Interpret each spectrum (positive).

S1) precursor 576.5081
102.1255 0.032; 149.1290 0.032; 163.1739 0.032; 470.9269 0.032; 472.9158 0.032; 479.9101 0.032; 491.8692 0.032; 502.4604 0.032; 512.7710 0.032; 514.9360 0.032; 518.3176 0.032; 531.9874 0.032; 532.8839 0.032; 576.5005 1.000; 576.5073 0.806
Reads as inorganic or metal-containing ion. Retention time: 461 s.

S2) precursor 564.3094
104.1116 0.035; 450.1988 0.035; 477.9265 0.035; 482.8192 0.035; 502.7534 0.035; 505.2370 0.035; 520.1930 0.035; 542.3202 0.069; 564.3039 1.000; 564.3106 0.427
Best ion formula, uncertain: C28H48NNaO7P+. This ion alone may not settle the call. Retention time: 110 s.

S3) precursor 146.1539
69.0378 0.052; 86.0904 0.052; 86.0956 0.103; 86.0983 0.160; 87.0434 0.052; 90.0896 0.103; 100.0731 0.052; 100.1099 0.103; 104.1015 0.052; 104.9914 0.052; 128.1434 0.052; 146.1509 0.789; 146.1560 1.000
The ion is C8H20NO+. Retention time: 1066 s.

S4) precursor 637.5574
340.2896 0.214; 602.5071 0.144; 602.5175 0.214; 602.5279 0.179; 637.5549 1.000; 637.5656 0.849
Best ion formula, uncertain: C39H74NO5+. The selected precursor is its M+1 isotope peak. Retention time: 754 s.

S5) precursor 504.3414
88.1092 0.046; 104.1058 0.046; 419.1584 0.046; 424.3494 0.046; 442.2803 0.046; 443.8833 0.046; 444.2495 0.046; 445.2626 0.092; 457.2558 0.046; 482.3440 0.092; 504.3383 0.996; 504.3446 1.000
Best ion formula, uncertain: C24H52NNaO6P+. Retention time: 202 s.

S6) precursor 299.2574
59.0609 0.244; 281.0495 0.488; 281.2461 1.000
Tentatively FA 18:1+1O, CCCCCCCCC1OC1CCCCCCCC(=O)O (C18H34O3, [M+H]+). Retention time: 98 s.

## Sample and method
Source: Homo sapiens
Preparation in this study: Plasma lipid extraction; UPLC (ACQUITY H-Class) coupled to TripleTOF 5600 mass spectrometer.
Material: plasma
Study: Comparable plasma lipid changes in patients with high-grade cervical intraepithelial neoplasia and patients with cervical cancer
Keywords: Cervical cancer, Lipid metabolism
